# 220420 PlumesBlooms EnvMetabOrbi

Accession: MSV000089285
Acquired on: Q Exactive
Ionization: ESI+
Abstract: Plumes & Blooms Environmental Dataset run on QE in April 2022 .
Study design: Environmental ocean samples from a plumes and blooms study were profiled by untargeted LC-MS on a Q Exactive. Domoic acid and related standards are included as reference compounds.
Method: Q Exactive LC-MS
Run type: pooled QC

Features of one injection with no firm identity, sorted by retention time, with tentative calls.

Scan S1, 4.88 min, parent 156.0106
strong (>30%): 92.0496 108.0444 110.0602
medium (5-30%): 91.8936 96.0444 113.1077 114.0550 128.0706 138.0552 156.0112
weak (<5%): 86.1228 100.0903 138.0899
C6H6NO2S+; most likely C6H5NO2S as [M+H]+. No structure assigned. Confidence 0.84.
Annotated peaks: m/z 156.0112 precursor; m/z 108.0444 C6H6NO+ (loss of OS); m/z 96.0444 C5H6NO+ (loss of COS); m/z 92.0496 C6H6N+ (loss of O2S)

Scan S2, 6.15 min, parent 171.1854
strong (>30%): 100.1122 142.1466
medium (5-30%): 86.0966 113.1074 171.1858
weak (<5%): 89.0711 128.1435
C10H23N2+; most likely C10H22N2 as [M+H]+. No structure assigned. Confidence 0.87.
Annotated peaks: m/z 171.1858 precursor; m/z 113.1074 C6H13N2+ (loss of C4H10); m/z 100.1122 C6H14N+ (loss of C4H9N); m/z 86.0966 C5H12N+ (loss of C5H11N)

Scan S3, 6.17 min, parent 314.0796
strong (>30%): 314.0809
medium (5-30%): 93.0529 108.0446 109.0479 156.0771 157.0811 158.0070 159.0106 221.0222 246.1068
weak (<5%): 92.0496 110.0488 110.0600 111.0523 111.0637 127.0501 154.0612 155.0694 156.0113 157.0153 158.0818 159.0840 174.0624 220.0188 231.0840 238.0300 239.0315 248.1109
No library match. No confident formula. Fragments with one fitting formula: 156.0771 C6H10N3O2+, 127.0501 C5H7N2O2+, 108.0446 C6H6NO+, 92.0496 C6H6N+.

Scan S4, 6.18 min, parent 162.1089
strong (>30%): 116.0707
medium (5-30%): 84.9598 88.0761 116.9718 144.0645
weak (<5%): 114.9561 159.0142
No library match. No confident formula.

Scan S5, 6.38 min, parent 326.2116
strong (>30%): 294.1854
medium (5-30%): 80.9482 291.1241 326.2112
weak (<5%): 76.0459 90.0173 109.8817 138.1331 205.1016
C21H28NO2+; most likely C21H27NO2 as [M+H]+. No structure assigned. Confidence 0.81.
Annotated peaks: m/z 326.2112 precursor; m/z 294.1854 C20H24NO+ (loss of CH4O)

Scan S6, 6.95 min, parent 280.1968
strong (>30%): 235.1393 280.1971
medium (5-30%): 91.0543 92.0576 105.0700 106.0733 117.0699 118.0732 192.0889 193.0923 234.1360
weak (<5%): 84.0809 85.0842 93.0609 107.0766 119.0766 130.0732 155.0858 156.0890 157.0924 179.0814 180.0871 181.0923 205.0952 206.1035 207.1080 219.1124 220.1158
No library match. No confident formula. Losses from the precursor: C2H7N to 235.1393.

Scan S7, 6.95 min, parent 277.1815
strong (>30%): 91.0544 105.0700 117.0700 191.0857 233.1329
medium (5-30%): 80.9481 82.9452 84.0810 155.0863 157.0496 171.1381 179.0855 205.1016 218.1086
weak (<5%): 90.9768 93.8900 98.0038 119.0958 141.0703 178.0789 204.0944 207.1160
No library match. No confident formula. Losses from the precursor: C3H9N to 218.1086. Fragments with one fitting formula: 171.1381 C10H19O2+, 117.0700 C9H9+, 105.0700 C8H9+, 91.0544 C7H7+.

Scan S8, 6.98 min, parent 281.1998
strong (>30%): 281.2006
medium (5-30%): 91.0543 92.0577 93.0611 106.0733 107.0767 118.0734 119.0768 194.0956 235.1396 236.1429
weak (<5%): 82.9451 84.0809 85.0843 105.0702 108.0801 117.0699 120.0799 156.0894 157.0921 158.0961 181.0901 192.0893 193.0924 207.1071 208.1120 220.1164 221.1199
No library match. No confident formula. Losses from the precursor: C2H7N to 236.1429. Fragments with one fitting formula: 117.0699 C9H9+, 105.0702 C8H9+, 91.0543 C7H7+, 84.0809 C5H10N+.

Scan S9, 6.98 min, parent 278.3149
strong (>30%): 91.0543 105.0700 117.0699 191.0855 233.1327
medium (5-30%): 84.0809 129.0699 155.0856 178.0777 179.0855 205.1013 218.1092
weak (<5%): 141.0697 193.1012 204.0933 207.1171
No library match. No confident formula.

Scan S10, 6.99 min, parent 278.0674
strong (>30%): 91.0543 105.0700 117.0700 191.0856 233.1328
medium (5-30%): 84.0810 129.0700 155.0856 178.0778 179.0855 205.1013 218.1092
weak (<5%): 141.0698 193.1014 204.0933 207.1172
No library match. No confident formula. Fragments with one fitting formula: 129.0700 C10H9+, 117.0700 C9H9+, 105.0700 C8H9+, 91.0543 C7H7+, 84.0810 C5H10N+.

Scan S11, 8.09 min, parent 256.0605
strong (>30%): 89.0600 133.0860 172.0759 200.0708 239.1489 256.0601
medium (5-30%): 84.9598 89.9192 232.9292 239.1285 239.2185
Tentative composition C14H10NO4+.

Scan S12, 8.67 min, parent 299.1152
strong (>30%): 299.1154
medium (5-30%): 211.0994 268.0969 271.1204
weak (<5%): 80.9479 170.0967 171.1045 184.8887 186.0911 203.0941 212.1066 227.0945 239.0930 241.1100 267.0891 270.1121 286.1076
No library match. Candidate ion formulas, none certain: C13H20N2O4P+ (78% of fragment height). Losses from the precursor: CO to 271.1204, CH4O to 267.0891.

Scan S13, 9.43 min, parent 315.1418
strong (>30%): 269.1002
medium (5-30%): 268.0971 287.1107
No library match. Candidate ion formulas, none certain: C13H24NaO7+ (75% of fragment height); C19H23O2S+ (69% of fragment height). Losses from the precursor: C2H4 to 287.1107, C2H6O to 269.1002.

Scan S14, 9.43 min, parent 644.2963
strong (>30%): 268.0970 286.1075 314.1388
The ion is C36H42N3O8+. Another ion of the same compound would help confirm this. Confidence 0.95.
Annotated peaks: m/z 314.1388 C18H20NO4+; m/z 286.1075 C16H16NO4+; m/z 268.0970 C16H14NO3+

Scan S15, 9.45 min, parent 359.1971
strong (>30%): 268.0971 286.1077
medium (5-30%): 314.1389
Tentative composition C20H27N2O4+. Much of the strong signal is not assigned to this ion.

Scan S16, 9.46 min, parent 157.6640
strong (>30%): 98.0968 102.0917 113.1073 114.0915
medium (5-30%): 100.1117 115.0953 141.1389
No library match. No confident formula.

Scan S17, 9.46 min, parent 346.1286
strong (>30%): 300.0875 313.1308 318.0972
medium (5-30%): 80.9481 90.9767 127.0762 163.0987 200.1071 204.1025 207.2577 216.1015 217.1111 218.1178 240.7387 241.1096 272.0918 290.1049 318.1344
Tentative composition C18H20NO6+.

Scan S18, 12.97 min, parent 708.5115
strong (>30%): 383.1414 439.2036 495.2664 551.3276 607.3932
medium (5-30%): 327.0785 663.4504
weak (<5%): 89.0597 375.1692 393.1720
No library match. Candidate ion formulas, none certain: C44H71NO4P+ (84% of fragment height).
